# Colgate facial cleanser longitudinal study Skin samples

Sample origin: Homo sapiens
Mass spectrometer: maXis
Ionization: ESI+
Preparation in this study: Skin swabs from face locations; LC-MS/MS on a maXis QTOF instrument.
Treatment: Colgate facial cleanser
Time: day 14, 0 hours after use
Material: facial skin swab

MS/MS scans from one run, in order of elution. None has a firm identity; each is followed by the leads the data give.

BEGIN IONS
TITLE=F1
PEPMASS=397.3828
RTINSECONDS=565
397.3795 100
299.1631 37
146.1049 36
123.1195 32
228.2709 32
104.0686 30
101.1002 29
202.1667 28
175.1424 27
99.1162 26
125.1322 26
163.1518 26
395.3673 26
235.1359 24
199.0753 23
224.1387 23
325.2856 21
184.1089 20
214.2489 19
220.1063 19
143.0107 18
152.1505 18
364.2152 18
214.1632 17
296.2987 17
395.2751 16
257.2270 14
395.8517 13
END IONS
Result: Small ions: 125.1322 C9H17+, 99.1162 C7H15+.

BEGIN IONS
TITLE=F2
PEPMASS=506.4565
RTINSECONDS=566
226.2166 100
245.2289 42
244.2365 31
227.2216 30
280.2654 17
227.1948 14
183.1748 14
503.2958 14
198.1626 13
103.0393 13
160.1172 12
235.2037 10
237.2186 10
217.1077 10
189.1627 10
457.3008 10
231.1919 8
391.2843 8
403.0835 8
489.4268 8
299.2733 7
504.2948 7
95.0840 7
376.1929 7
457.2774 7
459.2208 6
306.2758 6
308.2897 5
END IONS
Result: Likely formula C32H59NO3 ([M+H]+, ion C32H60NO3+).

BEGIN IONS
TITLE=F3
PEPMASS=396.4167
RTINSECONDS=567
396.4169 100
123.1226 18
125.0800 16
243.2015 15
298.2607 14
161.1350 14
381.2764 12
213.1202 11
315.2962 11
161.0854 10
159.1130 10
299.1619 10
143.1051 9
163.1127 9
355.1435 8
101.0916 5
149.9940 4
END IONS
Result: Ion formula probably C26H54NO+. This scan alone may not settle the call.

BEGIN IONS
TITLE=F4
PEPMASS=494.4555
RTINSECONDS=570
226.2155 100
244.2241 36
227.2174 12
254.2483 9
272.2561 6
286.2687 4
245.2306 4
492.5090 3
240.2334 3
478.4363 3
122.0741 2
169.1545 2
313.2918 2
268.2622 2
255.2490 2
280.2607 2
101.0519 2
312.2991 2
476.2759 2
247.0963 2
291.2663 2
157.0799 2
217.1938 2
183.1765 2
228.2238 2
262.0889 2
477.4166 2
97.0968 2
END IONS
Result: Ion formula probably C31H60NO3+. This scan alone may not settle the call.
Assigned peaks: 226.2155 C14H28NO+; 254.2483 C16H32NO+; 272.2561 C16H34NO2+

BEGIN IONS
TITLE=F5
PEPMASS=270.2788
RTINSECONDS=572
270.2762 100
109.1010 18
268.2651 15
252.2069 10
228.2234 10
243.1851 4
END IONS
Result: Ion formula C17H36NO+; adduct and structure open.

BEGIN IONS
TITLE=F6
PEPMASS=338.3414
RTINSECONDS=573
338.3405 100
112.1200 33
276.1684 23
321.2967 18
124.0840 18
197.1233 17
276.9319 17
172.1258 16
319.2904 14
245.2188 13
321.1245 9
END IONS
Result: Ion formula probably C22H44NO+. This scan alone may not settle the call.

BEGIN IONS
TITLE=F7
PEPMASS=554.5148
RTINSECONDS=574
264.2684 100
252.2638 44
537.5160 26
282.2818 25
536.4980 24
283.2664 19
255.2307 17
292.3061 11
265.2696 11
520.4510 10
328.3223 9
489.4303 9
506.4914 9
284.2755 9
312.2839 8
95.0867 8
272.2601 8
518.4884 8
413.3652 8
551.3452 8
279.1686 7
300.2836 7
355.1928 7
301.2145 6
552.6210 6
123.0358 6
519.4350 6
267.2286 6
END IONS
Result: Likely the lipid Cer 34:1;O3 (C34H67NO4, [M+H]+).

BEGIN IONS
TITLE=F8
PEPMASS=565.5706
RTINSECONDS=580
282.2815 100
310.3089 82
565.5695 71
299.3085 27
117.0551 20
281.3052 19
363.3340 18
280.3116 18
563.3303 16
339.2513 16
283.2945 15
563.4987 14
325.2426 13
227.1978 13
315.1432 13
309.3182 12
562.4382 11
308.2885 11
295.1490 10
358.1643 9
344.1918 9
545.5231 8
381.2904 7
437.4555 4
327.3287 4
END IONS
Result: Ion formula C36H73N2O2+; adduct and structure open. This scan alone may not settle the call.

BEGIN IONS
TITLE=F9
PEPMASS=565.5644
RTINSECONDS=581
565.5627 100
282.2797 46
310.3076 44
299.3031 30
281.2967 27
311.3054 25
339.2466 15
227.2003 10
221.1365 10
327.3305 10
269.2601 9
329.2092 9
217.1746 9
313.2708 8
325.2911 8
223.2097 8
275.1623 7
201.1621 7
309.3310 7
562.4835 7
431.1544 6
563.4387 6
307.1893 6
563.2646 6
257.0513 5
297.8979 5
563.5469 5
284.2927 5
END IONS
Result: Ion formula probably C36H73N2O2+.
Assigned peaks: 201.1621 C15H21+; 227.2003 C14H27O2+; 269.2601 C16H33N2O+; 281.2967 C18H37N2+; 282.2797 C18H36NO+; 284.2927 C18H38NO+; 299.3031 C18H39N2O+; 310.3076 C20H40NO+; 311.3054 C19H39N2O+; 565.5627 precursor
Chance of each structure for C36H72N2O2 [M+H]+: N-[2-(hexadecanoylamino)ethyl]octadecanamide, CCCCCCCCCCCCCCCCCC(=O)NCCNC(=O)CCCCCCCCCCCCCCC, p=0.32; N-[4-(hexadecanoylamino)butyl]hexadecanamide, CCCCCCCCCCCCCCCC(=O)NCCCCNC(=O)CCCCCCCCCCCCCCC, p=0.07; 2-[2-(octadecanoylamino)ethyl]hexadecanamide, CCCCCCCCCCCCCCCCCC(=O)NCCC(CCCCCCCCCCCCCC)C(N)=O, p=0.04; other, p=0.57

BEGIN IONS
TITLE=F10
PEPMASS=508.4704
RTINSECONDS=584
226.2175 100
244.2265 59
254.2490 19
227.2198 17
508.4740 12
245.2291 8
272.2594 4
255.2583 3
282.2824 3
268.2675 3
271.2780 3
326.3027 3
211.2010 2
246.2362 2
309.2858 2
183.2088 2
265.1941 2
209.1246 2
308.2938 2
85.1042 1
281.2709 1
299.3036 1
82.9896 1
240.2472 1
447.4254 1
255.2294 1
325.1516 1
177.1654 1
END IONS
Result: Likely the lipid Cer 32:2;O2 (C32H61NO3, [M+H]+).
Assigned peaks: 226.2175 C14H28NO+; 244.2265 C14H30NO2+; 254.2490 C16H32NO+; 508.4740 precursor

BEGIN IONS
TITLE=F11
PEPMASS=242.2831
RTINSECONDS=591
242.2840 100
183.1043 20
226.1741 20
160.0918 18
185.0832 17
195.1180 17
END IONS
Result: Ion formula probably C16H36N+.

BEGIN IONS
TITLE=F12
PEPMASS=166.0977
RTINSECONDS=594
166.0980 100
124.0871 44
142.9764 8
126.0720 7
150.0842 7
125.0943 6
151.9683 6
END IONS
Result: Likely formula C8H11N3O ([M+H]+, ion C8H12N3O+). This scan alone may not settle the call.
Assigned peaks: 124.0871 C6H10N3+ loss of C2H2O; 166.0980 precursor

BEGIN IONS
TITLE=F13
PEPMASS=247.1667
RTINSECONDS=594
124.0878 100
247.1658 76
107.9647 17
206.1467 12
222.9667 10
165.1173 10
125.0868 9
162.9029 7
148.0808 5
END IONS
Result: Ion formula C12H19N6+; adduct and structure open. This scan alone may not settle the call.
Assigned peaks: 124.0878 C6H10N3+; 247.1658 precursor

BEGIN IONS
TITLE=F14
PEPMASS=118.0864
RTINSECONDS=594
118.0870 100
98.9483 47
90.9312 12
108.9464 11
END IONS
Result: Ion formula probably C5H12NO2+. This scan alone may not settle the call.

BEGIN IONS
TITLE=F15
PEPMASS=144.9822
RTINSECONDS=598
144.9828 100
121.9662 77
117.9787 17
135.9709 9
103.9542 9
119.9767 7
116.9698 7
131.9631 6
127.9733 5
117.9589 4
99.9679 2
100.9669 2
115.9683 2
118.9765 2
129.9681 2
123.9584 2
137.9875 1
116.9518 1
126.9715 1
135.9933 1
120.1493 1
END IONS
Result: Likely inorganic or metal-containing ion.

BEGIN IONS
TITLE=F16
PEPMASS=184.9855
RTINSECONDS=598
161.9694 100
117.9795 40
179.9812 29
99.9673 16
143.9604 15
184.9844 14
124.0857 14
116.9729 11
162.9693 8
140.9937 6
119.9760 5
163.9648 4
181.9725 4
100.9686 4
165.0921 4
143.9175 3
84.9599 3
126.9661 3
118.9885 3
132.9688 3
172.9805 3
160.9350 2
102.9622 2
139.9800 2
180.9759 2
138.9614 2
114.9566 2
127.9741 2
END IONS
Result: Likely inorganic or metal-containing ion.

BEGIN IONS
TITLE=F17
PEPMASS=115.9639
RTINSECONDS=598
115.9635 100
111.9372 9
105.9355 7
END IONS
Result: Likely inorganic or metal-containing ion. This scan alone may not settle the call.

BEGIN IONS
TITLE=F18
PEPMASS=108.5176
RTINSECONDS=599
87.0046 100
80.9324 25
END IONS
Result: Likely inorganic or metal-containing ion. This scan alone may not settle the call.

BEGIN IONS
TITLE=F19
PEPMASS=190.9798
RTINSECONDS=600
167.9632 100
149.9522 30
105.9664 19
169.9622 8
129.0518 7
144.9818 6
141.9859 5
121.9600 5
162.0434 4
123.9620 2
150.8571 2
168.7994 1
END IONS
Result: Likely inorganic or metal-containing ion.

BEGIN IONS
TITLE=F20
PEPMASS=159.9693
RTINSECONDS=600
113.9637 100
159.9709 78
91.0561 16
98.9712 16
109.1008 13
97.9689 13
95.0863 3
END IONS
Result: Ion formula probably C4H2NO4S+.
Assigned peaks: 97.9689 C3NOS+ loss of CH2O3; 113.9637 C3NO2S+ loss of CH2O2; 159.9709 precursor
